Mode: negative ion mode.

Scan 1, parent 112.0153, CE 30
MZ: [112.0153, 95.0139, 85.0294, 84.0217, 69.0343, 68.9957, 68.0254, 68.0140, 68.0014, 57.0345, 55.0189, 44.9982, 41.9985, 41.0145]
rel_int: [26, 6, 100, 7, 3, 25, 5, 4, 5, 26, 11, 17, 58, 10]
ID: Ion formula C3H2N3O2-; adduct and structure open. This scan alone may not settle the call. The spectrum may be mixed. tR 289 s.

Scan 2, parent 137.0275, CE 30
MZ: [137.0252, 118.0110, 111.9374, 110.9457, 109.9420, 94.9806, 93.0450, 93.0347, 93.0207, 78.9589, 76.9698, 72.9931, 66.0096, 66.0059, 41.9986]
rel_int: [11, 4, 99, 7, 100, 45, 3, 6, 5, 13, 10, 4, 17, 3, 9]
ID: Reads as inorganic or metal-containing ion. The spectrum may be mixed. tR 289 s.

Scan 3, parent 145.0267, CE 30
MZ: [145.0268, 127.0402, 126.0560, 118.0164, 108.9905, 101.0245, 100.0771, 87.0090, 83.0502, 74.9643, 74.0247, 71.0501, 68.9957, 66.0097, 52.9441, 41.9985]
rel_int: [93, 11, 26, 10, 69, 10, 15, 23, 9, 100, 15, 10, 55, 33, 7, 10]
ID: Low-mass fragments fit 101.0245 C4H5O3-, 87.0090 C3H3O3-, 74.0247 C2H4NO2-. The spectrum may be mixed. tR 290 s.

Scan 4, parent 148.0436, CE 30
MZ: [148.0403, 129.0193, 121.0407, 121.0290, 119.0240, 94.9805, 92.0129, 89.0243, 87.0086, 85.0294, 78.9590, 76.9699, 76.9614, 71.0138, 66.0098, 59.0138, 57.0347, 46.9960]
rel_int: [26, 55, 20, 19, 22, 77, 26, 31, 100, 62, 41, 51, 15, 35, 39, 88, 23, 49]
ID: Ion C5H10NO2S-, likely [M-H]- of C5H11NO2S; structure open. tR 290 s.

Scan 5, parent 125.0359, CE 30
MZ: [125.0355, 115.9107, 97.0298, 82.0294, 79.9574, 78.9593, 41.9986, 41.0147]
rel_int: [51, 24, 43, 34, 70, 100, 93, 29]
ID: Ion C5H5N2O2-, likely [M-H]- of C5H6N2O2; structure open. tR 290 s.

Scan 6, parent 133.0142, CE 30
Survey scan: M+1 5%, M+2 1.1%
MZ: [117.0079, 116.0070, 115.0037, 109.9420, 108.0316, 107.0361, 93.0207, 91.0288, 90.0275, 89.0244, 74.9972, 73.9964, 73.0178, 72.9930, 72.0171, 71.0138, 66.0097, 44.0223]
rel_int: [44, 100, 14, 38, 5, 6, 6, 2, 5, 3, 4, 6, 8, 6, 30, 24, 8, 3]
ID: Ion formula C4H5O5-; adduct and structure open. Much of the strong signal is not assigned to this ion. tR 290 s.

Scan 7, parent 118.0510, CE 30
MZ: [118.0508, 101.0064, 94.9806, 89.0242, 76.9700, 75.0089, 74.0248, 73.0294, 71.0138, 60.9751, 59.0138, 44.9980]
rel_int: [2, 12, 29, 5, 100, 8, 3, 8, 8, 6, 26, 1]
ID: Best ion formula, uncertain: C4H8NO3-. Much of the strong signal is not assigned to this ion. tR 291 s.

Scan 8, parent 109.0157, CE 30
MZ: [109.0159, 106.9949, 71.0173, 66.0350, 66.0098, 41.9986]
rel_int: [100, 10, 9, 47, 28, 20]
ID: Ion formula C3HN4O-; adduct and structure open. tR 291 s.

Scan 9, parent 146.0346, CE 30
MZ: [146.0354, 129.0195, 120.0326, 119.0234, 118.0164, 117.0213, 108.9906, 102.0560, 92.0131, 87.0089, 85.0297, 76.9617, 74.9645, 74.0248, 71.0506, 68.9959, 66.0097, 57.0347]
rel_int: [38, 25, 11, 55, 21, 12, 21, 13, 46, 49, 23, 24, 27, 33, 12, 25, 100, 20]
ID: Mass differences fit HCN to 119.0234. Low-mass fragments fit 87.0089 C3H3O3-, 85.0297 C4H5O2-, 74.0248 C2H4NO2-. tR 291 s.

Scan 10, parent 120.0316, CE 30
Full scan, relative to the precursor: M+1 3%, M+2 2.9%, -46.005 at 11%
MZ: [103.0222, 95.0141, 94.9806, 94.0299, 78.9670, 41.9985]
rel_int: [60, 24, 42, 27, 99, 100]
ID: Ion formula C4H2N5-; adduct and structure open. This scan alone may not settle the call. Much of the strong signal is not assigned to this ion. tR 292 s.

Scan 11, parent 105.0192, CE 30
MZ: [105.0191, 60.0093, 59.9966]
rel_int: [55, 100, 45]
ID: Ion formula C3H5O4-; adduct and structure open. This ion alone may not settle the call. tR 292 s.

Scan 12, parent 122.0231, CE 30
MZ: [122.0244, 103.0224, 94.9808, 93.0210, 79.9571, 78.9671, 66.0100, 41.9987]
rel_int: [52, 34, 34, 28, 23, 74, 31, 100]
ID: Ion formula C6H4NO2-; adduct and structure open. The spectrum may be mixed. tR 292 s.

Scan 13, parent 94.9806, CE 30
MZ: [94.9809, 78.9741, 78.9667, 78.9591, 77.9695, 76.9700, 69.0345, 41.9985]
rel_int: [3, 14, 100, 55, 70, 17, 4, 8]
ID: Reads as inorganic or metal-containing ion. tR 292 s.

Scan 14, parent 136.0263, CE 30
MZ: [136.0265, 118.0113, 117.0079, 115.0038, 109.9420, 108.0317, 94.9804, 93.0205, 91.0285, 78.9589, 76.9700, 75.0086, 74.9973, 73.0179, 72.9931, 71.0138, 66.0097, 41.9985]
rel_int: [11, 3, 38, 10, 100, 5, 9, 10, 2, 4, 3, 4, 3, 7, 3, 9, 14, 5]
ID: Low-mass fragments fit 71.0138 C3H3O2-. The spectrum may be mixed. tR 293 s.

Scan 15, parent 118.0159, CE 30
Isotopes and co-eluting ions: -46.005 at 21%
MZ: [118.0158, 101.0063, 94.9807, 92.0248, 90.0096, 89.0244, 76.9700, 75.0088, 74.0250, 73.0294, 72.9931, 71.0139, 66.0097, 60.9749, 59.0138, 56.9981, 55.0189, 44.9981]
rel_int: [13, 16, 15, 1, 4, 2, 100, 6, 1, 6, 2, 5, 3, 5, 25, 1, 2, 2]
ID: Low-mass fragments fit 75.0088 C2H3O3-, 59.0138 C2H3O2-. tR 293 s.

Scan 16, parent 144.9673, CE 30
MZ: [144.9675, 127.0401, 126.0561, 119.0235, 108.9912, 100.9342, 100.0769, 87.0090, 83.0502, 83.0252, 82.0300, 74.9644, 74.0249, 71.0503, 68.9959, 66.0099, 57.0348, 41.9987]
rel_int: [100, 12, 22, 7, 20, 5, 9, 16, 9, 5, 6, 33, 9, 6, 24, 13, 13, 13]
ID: Ion formula C3HClF3O-; adduct and structure open. This scan alone may not settle the call. The spectrum may be mixed. tR 293 s.

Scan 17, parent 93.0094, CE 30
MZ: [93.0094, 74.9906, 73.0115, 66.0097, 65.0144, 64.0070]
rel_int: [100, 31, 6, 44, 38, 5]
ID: Ion C4HN2O-, likely [M-H]- of C4H2N2O; structure open. The spectrum may be mixed. tR 293 s.

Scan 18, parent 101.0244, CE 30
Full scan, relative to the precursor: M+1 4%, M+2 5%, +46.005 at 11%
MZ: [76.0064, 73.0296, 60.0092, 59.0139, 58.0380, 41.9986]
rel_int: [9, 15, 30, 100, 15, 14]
ion: [null, "C3H5O2- loss of CO", null, "C2H3O2- loss of C2H2O", null, null]
ID: Ion formula C4H5O3-; adduct and structure open. This scan alone may not settle the call. tR 294 s.

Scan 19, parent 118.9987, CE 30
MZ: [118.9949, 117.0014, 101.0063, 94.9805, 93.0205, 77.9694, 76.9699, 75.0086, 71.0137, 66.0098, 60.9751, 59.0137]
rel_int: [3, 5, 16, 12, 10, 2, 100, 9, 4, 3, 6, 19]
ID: Best ion formula, uncertain: C3H3O5-. The spectrum may be mixed. tR 294 s.

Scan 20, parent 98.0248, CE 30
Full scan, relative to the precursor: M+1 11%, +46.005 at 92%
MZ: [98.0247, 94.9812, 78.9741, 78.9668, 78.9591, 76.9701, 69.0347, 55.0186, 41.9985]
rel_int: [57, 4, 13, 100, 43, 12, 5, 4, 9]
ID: Best ion formula, uncertain: C4H4NO2-. tR 294 s.

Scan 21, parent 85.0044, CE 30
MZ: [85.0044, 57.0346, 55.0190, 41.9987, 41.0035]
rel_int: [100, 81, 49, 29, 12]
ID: Best ion formula, uncertain: C2HN2O2-. The spectrum may be mixed. tR 294 s.

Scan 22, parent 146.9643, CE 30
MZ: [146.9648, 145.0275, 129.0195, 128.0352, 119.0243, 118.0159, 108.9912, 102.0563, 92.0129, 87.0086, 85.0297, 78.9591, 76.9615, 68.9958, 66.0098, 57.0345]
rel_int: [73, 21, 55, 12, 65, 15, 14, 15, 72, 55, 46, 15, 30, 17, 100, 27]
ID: Best ion formula, uncertain: C3HClF3O-. What was isolated is the M+2 isotope of that ion. The spectrum may be mixed. tR 294 s.

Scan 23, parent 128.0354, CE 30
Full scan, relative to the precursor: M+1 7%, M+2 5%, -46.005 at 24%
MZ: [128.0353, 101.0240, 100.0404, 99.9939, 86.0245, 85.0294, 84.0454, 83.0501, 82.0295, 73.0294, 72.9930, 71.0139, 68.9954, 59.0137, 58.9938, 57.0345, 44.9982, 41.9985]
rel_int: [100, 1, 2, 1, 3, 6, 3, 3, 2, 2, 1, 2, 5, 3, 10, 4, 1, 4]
ion: ["precursor", "C4H5O3- loss of HCN", "C4H6NO2- loss of CO", null, "C3H4NO2- loss of C2H2O", "C4H5O2- loss of HNCO", "C4H6NO- loss of CO2", null, "C4H4NO- loss of CH2O2", "C3H5O2- loss of C2HNO", "C2HO3- loss of C3H5N", "C3H3O2- loss of C2H3NO", null, "C2H3O2- loss of C3H3NO", null, "C3H5O- loss of C2HNO2", "CHO2- loss of C4H5NO", "CNO- loss of C4H6O2"]
ID: Ion formula C5H6NO3-; adduct and structure open. tR 294 s.

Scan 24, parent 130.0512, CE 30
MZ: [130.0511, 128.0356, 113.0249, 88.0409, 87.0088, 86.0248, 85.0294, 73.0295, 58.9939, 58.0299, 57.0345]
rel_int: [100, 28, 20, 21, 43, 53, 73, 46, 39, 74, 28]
ion: ["precursor", null, "C5H5O3- loss of NH3", "C3H6NO2- loss of C2H2O", "C3H3O3- loss of C2H5N", "C3H4NO2- loss of C2H4O", "C4H5O2- loss of CH3NO", "C3H5O2- loss of C2H3NO", null, "C2H4NO- loss of C3H4O2", "C3H5O- loss of C2H3NO2"]
ID: Ion formula C5H8NO3-; adduct and structure open. This scan alone may not settle the call. The spectrum may be mixed. tR 295 s.

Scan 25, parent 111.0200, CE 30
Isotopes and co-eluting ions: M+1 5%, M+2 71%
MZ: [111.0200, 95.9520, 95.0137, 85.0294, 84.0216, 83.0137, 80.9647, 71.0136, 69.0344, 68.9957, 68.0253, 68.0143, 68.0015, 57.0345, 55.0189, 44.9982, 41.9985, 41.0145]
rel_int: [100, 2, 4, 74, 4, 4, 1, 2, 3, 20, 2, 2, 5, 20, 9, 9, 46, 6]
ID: Ion C4H3N2O2-, likely [M-H]- of C4H4N2O2; structure open. tR 295 s.

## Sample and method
Instrument: Thermo Orbitrap Exploris 120
Run type: pooled QC
This injection: chromatography: HILIC; ACQUITY UPLC BEH Amide (150 x 2.1 mm, 1.7 μm); material: Tumor cells
Study: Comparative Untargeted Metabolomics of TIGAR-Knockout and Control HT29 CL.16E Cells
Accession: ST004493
